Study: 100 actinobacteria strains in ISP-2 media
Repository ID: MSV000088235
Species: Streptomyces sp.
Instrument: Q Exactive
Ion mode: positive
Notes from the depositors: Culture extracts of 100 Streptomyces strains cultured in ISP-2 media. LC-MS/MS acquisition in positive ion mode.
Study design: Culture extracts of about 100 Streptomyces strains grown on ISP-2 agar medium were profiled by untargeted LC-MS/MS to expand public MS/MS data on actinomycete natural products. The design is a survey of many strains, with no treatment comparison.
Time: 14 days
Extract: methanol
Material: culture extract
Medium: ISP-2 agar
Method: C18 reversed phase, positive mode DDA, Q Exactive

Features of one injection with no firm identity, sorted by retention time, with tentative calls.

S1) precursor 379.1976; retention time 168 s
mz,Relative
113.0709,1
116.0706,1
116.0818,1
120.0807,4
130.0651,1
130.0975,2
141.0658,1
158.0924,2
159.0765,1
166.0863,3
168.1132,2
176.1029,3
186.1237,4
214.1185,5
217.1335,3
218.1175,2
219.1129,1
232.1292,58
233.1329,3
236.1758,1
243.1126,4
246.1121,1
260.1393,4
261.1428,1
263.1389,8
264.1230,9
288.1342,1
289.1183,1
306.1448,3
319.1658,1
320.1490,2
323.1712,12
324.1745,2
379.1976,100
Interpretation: Best ion formula, uncertain: C18H27N4O5+. (p = 0.62).
Peaks:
- 120.0807 C8H10N+
- 166.0863 C9H12NO2+
- 176.1029 C6H14N3O3+
- 186.1237 C8H16N3O2+
- 214.1185 C9H16N3O3+
- 217.1335 C13H17N2O+
- 232.1292 C9H18N3O4+
- 243.1126 C14H15N2O2+
- 260.1393 C14H18N3O2+
- 263.1389 C14H19N2O3+
- 264.1230 C14H18NO4+
- 306.1448 C15H20N3O4+ loss of C3H7NO
- 323.1712 C15H23N4O4+ loss of C3H4O
- 379.1976 precursor

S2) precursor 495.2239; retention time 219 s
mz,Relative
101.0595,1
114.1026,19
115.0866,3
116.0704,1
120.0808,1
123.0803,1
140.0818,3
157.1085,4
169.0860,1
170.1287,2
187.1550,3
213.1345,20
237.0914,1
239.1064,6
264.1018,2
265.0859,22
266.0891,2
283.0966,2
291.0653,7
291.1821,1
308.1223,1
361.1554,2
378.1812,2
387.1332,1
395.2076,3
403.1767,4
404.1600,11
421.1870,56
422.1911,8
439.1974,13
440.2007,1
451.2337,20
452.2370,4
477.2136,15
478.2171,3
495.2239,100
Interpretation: Best ion formula, uncertain: C26H31N4O6+. (p = 0.84).
Peaks:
- 114.1026 C5H12N3+
- 115.0866 C5H11N2O+
- 140.0818 C6H10N3O+
- 157.1085 C6H13N4O+
- 187.1550 C8H19N4O+
- 213.1345 C9H17N4O2+
- 239.1064 C16H15O2+
- 265.0859 C17H13O3+
- 291.0653 C18H11O4+
- 395.2076 C22H27N4O3+
- 403.1767 C23H23N4O3+ loss of C3H8O3
- 404.1600 C23H22N3O4+ loss of C3H9NO2
- 421.1870 C23H25N4O4+ loss of C3H6O2
- 439.1974 C23H27N4O5+ loss of C3H4O
- 451.2337 C25H31N4O4+ loss of CO2
- 477.2136 C26H29N4O5+ loss of H2O
- 495.2239 precursor

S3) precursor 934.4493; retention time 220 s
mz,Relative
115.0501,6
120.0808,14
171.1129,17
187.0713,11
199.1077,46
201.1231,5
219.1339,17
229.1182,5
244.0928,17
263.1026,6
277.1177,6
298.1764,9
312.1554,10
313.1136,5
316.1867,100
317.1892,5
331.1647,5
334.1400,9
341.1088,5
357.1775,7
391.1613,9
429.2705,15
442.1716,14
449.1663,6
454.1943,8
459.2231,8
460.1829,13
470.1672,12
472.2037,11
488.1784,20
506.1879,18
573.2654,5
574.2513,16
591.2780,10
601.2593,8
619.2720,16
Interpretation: Low-mass fragments fit 120.0808 C8H10N+, 115.0501 C4H7N2O2+. Formula: undetermined. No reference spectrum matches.

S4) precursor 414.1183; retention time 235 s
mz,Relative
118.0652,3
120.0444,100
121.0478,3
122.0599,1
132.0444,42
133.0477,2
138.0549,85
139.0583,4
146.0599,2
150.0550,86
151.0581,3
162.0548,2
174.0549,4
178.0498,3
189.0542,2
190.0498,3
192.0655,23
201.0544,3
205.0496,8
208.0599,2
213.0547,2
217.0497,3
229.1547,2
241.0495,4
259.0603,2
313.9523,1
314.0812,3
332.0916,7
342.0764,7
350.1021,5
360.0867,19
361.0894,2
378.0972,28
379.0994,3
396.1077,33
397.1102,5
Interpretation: Best ion formula, uncertain: C21H20NO8+. (p = 0.87).
Peaks:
- 120.0444 C7H6NO+
- 132.0444 C8H6NO+
- 138.0549 C7H8NO2+
- 150.0550 C8H8NO2+
- 174.0549 C10H8NO2+
- 192.0655 C10H10NO3+
- 205.0496 C11H9O4+
- 241.0495 C14H9O4+
- 332.0916 C20H14NO4+ loss of CH6O4
- 342.0764 C21H12NO4+ loss of H8O4
- 350.1021 C20H16NO5+ loss of CH2O2 + H2O
- 360.0867 C21H14NO5+ loss of 3 H2O
- 378.0972 C21H16NO6+ loss of 2 H2O
- 396.1077 C21H18NO7+ loss of H2O

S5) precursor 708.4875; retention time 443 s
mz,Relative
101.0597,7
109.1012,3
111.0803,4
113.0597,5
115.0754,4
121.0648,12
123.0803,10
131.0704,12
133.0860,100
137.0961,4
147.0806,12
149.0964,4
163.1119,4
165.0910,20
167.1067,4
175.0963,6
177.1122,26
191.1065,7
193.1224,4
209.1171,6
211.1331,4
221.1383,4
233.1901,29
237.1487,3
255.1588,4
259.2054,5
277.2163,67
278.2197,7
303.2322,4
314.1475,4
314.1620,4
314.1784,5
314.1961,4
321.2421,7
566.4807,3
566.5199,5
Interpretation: Likely formula C36H66O12 ([M+NH4]+, ion C36H70NO12+). (p = 0.88).
Candidates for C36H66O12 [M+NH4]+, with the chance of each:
- Octoxynol-11, CC(C)(C)CC(C)(C)c1ccc(OCCOCCOCCOCCOCCOCCOCCOCCOCCOCCOCCO)cc1: 44%
- CCCCCCCCc1ccc(OCCOCCOCCOCCOCCOCCOCCOCCOCCOCCOCCO)cc1: 20%
- something else: 36%
Peaks:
- 101.0597 C5H9O2+
- 113.0597 C6H9O2+
- 121.0648 C8H9O+
- 123.0803 C8H11O+
- 131.0704 C6H11O3+
- 133.0860 C6H13O3+
- 137.0961 C9H13O+
- 147.0806 C10H11O+
- 149.0964 C10H13O+
- 165.0910 C10H13O2+
- 167.1067 C10H15O2+
- 175.0963 C8H15O4+
- 177.1122 C8H17O4+
- 191.1065 C12H15O2+
- 193.1224 C12H17O2+
- 209.1171 C12H17O3+
- 233.1901 C16H25O+
- 255.1588 C14H23O4+
- 259.2054 C18H27O+
- 277.2163 C18H29O2+
- 303.2322 C20H31O2+
- 321.2421 C20H33O3+

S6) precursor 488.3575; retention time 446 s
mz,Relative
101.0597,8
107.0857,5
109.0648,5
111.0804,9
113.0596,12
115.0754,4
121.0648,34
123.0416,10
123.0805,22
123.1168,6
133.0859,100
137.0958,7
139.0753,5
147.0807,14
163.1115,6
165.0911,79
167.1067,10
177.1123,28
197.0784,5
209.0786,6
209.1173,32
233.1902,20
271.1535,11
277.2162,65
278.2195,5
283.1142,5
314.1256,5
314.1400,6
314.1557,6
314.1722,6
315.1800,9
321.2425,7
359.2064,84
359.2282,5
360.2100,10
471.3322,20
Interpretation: [M+NH4]+ of C26H46O7, probably CC(C)(C)CC(C)(C)c1ccc(OCCOCCOCCOCCOCCOCCO)cc1. (p = 0.70).
Candidates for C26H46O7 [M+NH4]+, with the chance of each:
- CC(C)(C)CC(C)(C)c1ccc(OCCOCCOCCOCCOCCOCCO)cc1: 70%
- something else: 30%
Peaks:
- 101.0597 C5H9O2+
- 107.0857 C8H11+
- 109.0648 C7H9O+
- 111.0804 C7H11O+
- 113.0596 C6H9O2+
- 115.0754 C6H11O2+
- 121.0648 C8H9O+
- 123.0805 C8H11O+
- 123.1168 C9H15+
- 137.0958 C9H13O+
- 139.0753 C8H11O2+
- 147.0807 C10H11O+
- 163.1115 C11H15O+
- 165.0911 C10H13O2+
- 167.1067 C10H15O2+
- 209.1173 C12H17O3+
- 233.1902 C16H25O+ from *CCOc1ccc(C(C)(C)CC(C)(C)C)cc1
- 271.1535 C14H23O5+
- 315.1800 C16H27O6+
- 359.2064 C18H31O7+ from *c1ccc(OCCOCCOCCOCCOCCOCCO)cc1
- 471.3322 C26H47O7+ loss of NH3

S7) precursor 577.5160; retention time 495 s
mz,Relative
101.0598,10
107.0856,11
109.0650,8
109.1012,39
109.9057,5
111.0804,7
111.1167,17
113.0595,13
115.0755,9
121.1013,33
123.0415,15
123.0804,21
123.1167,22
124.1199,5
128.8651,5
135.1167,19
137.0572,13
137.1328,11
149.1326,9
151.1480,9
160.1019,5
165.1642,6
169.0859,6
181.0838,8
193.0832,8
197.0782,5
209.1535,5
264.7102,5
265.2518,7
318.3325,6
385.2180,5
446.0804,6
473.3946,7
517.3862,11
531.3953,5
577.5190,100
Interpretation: Best ion formula, uncertain: C37H69O4+. This scan alone may not settle the call. (p = 0.90).
Peaks:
- 101.0598 C5H9O2+
- 107.0856 C8H11+
- 109.0650 C7H9O+
- 109.1012 C8H13+
- 111.0804 C7H11O+
- 111.1167 C8H15+
- 113.0595 C6H9O2+
- 115.0755 C6H11O2+
- 121.1013 C9H13+
- 123.0804 C8H11O+
- 123.1167 C9H15+
- 135.1167 C10H15+
- 137.1328 C10H17+
- 149.1326 C11H17+
- 151.1480 C11H19+
- 165.1642 C12H21+
- 169.0859 C9H13O3+
- 209.1535 C13H21O2+
- 265.2518 C18H33O+
- 577.5190 precursor
